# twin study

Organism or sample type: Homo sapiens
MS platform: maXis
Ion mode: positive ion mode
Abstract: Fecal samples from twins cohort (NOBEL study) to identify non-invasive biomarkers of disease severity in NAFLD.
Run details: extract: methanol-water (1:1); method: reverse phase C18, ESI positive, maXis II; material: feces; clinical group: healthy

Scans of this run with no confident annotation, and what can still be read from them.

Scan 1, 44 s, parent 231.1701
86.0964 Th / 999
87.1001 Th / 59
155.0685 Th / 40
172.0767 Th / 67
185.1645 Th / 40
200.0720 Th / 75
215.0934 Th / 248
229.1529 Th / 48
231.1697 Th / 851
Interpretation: Ion C11H23N2O3+, likely [M+H]+ of C11H22N2O3; structure open. Likely class: Carboxylic acids and derivatives. A better scan would help confirm this.
Peak assignments: 231.1697 precursor | 185.1645 C10H21N2O+ (loss of CH2O2) | 86.0964 C5H12N+ (loss of C6H11NO3)

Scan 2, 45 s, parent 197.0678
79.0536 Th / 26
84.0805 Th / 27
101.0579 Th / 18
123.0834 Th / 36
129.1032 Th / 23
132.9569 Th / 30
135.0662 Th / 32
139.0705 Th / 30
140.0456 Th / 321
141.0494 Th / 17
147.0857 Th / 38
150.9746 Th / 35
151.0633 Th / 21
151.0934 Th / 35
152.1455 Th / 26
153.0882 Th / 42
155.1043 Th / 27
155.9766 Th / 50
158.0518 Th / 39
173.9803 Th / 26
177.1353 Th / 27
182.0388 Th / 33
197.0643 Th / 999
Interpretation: By mass alone: 84.0805 C5H10N+, 79.0536 C6H7+. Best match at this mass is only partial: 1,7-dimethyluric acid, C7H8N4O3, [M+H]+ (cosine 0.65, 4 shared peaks).

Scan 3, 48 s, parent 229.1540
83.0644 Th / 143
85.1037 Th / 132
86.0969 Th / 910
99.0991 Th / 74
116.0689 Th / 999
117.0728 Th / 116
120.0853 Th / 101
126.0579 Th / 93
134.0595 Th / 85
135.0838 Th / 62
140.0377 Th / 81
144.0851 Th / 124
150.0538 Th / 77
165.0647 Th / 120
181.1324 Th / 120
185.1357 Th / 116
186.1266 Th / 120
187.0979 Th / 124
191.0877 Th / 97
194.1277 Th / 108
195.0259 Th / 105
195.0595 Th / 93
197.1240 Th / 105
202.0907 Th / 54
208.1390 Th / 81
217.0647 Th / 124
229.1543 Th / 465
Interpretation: Ion C11H21N2O3+, likely [M+H]+ of C11H20N2O3; structure open. Some main peaks are unassigned, so the spectrum may be mixed.

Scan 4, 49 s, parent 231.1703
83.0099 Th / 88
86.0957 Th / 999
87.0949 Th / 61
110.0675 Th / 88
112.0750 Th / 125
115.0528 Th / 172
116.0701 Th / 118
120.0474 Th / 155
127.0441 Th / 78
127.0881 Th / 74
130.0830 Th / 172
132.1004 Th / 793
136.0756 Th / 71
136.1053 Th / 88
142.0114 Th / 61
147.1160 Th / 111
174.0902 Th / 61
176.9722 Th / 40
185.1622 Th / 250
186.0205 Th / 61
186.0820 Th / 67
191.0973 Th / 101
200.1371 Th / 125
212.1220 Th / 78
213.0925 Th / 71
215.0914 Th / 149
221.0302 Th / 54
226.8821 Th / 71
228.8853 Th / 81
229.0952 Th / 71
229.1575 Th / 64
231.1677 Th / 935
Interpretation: By mass alone: 116.0701 C5H10NO2+, 86.0957 C5H12N+. Possible markers: 86.0957 (leucine or isoleucine immonium).

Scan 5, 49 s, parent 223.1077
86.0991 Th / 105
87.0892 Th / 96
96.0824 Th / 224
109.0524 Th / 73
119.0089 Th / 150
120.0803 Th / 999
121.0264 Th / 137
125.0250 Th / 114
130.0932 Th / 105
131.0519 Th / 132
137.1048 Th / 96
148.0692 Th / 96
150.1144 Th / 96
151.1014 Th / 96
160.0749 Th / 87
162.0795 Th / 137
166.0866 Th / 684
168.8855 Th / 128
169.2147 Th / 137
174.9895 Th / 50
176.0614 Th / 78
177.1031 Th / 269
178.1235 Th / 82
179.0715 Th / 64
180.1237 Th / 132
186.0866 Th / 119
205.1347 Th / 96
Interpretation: Tentatively Glycyl-phenylalanine, NCC(=O)NC(Cc1ccccc1)C(=O)O or a related isomer (C11H14N2O3, [M+H]+). Likely class: Carboxylic acids and derivatives.
Structure candidates for C11H14N2O3 [M+H]+, most likely first: Glycyl-phenylalanine, NCC(=O)NC(Cc1ccccc1)C(=O)O: 0.56 | 2-(methylcarbamoylamino)-3-phenylpropanoic acid, CNC(=O)NC(Cc1ccccc1)C(=O)O: 0.03 | other: 0.41
Peak assignments: 166.0866 C9H12NO2+ (loss of C2H3NO) | 162.0795 C9H10N2O+• | 160.0749 C10H10NO+ (loss of CH5NO2) | 120.0803 C8H10N+ (loss of C3H5NO3)

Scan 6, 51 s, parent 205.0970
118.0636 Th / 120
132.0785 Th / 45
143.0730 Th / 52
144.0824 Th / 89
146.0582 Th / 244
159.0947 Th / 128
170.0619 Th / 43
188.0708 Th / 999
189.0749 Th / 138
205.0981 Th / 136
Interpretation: [M+H]+ of C11H12N2O2, probably Tryptophan, NC(Cc1c[nH]c2ccccc12)C(=O)O. Likely class: Indoles and derivatives. A better scan would help confirm this.
Structure candidates for C11H12N2O2 [M+H]+, most likely first: Tryptophan, NC(Cc1c[nH]c2ccccc12)C(=O)O: 0.72 | other: 0.28
Peak assignments: 205.0981 precursor | 188.0708 C11H10NO2+ (loss of NH3)

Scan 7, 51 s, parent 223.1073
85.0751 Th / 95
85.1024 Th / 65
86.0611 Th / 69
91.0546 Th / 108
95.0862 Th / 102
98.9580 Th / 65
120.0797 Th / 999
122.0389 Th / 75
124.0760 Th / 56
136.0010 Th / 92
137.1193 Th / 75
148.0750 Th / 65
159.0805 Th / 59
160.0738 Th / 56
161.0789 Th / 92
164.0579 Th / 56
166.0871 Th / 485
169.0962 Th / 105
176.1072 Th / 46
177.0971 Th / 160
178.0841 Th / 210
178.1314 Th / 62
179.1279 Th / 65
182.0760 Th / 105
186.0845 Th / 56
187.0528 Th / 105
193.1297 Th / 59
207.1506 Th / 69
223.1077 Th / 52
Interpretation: Tentatively Glycyl-phenylalanine, NCC(=O)NC(Cc1ccccc1)C(=O)O or a related isomer (C11H14N2O3, [M+H]+). Likely class: Carboxylic acids and derivatives. A better scan would help confirm this.
Structure candidates for C11H14N2O3 [M+H]+, most likely first: Glycyl-phenylalanine, NCC(=O)NC(Cc1ccccc1)C(=O)O: 0.60 | other: 0.40
Peak assignments: 223.1077 precursor | 169.0962 C8H13N2O2+ (loss of C3H2O) | 148.0750 C9H10NO+ (loss of C2H5NO2) | 124.0760 C7H10NO+ (loss of C4H5NO2) | 120.0797 C8H10N+ (loss of C3H5NO3) | 95.0862 C7H11+ (loss of C4H4N2O3) | 91.0546 C7H7+ (loss of C4H8N2O3) | 85.0751 C4H9N2+ (loss of C7H6O3)

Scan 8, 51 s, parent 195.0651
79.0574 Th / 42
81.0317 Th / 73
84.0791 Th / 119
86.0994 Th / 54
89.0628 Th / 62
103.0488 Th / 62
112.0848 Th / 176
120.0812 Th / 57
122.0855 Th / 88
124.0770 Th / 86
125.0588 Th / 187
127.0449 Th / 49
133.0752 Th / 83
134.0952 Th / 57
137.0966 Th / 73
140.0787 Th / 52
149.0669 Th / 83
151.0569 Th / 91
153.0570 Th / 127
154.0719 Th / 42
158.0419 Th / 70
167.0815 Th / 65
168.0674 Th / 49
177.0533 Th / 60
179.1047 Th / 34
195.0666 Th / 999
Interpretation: Not annotated.

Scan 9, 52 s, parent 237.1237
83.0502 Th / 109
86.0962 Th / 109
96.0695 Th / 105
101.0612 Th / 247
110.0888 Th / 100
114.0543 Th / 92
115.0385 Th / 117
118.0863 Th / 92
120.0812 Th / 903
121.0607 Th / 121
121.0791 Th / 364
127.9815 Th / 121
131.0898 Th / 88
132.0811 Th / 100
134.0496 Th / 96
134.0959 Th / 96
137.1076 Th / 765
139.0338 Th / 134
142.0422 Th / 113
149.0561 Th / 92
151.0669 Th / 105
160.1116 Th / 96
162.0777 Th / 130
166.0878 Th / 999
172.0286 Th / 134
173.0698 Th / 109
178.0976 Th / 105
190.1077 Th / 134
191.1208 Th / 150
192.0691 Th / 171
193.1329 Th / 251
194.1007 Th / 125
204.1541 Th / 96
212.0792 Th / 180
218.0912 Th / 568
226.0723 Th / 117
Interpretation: Ion C12H17N2O3+, likely [M+H]+ of C12H16N2O3; structure open.

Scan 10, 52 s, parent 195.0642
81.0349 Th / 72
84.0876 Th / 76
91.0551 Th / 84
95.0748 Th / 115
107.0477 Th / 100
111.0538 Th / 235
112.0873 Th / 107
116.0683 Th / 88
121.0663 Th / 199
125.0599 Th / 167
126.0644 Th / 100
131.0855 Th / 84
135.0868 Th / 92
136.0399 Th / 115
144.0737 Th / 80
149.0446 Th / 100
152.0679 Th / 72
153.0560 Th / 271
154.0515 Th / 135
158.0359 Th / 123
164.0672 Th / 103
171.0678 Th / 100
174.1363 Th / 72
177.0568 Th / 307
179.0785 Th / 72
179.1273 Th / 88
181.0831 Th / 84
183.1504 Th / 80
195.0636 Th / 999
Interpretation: Ion formula probably C10H11O4+.

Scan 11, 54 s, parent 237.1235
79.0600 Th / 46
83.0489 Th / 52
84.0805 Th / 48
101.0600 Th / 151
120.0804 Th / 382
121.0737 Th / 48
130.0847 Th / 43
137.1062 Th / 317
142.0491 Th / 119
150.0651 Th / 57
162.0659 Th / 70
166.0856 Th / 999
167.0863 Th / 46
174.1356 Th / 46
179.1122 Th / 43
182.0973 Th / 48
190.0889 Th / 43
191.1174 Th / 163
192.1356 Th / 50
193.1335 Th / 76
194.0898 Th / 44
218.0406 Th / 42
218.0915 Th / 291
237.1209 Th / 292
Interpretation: Tentatively Ala-phe, CC(N)C(=O)NC(Cc1ccccc1)C(=O)O or a related isomer (C12H16N2O3, [M+H]+). Likely class: Carboxylic acids and derivatives.
Structure candidates for C12H16N2O3 [M+H]+, most likely first: Ala-phe, CC(N)C(=O)NC(Cc1ccccc1)C(=O)O: 0.23 | beta-Ala-Phe, NCCC(=O)NC(Cc1ccccc1)C(=O)O: 0.05 | other: 0.72
Peak assignments: 237.1209 precursor | 193.1335 C11H17N2O+ (loss of CO2) | 191.1174 C11H15N2O+ (loss of CH2O2) | 166.0856 C9H12NO2+ (loss of C3H5NO) | 142.0491 C6H8NO3+ (loss of C6H9N) | 137.1062 C8H13N2+ (loss of C4H4O3) | 120.0804 C8H10N+ (loss of C4H7NO3) | 101.0600 C5H9O2+ (loss of C7H8N2O) | 84.0805 C5H10N+ (loss of C7H7NO3) | 83.0489 C5H7O+ (loss of C7H10N2O2)

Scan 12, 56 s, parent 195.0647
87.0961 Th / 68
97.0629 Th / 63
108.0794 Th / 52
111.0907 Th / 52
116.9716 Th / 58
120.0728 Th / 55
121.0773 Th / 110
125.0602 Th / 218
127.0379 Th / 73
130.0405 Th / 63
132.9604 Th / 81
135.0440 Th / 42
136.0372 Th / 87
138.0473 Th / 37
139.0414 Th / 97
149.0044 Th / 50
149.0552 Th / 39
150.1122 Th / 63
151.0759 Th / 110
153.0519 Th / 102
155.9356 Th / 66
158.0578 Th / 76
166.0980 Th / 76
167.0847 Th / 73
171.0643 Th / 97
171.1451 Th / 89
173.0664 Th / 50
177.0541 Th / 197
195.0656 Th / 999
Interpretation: Ion C10H11O4+, likely [M+H]+ of C10H10O4; structure open.

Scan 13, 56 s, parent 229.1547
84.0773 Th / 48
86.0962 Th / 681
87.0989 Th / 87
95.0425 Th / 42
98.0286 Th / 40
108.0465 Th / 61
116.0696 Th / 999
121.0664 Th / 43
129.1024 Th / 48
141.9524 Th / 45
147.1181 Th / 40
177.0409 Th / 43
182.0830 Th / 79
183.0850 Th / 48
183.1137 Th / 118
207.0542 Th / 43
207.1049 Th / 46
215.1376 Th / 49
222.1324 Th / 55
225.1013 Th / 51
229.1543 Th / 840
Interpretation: Ion C11H21N2O3+, likely [M+H]+ of C11H20N2O3; structure open. Likely class: Carboxylic acids and derivatives. A better scan would help confirm this.
Structure candidates for C11H20N2O3 [M+H]+, most likely first: H-Ile-Pro-OH, CCC(C)C(N)C(=O)N1CCCC1C(=O)O: 0.13 | Leucylproline, CC(C)CC(N)C(=O)N1CCCC1C(=O)O: 0.08 | other: 0.79
Peak assignments: 229.1543 precursor | 215.1376 C10H19N2O3+ (loss of CH2) | 129.1024 C6H13N2O+ (loss of C5H8O2) | 116.0696 C5H10NO2+ (loss of C6H11NO) | 86.0962 C5H12N+ (loss of C6H9NO3)

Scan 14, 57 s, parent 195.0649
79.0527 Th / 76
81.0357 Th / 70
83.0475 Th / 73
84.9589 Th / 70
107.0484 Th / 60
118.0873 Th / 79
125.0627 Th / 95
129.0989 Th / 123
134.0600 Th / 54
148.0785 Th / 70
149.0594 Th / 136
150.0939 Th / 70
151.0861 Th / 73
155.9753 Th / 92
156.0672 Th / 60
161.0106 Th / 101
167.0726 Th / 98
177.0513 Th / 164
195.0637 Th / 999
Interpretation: The ion is C10H11O4+.

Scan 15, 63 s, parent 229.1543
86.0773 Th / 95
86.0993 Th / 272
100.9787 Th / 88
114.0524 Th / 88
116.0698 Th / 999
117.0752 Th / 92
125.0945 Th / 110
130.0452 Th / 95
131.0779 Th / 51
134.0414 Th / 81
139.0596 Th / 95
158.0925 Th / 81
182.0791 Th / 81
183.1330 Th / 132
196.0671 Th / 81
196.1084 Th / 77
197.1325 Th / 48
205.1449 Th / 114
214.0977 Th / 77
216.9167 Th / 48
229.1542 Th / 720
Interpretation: Ion C11H21N2O3+, likely [M+H]+ of C11H20N2O3; structure open. Likely class: Carboxylic acids and derivatives.
Structure candidates for C11H20N2O3 [M+H]+, most likely first: H-Ile-Pro-OH, CCC(C)C(N)C(=O)N1CCCC1C(=O)O: 0.13 | Leucylproline, CC(C)CC(N)C(=O)N1CCCC1C(=O)O: 0.03 | other: 0.84
Peak assignments: 229.1542 precursor | 116.0698 C5H10NO2+ (loss of C6H11NO)

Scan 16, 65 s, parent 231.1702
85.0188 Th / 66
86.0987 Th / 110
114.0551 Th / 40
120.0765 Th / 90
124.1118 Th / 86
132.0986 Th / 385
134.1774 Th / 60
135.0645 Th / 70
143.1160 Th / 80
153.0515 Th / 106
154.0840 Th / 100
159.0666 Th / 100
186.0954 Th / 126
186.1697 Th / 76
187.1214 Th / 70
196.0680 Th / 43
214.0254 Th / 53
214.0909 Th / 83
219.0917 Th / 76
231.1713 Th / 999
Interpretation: Ion C11H23N2O3+, likely [M+H]+ of C11H22N2O3; structure open.
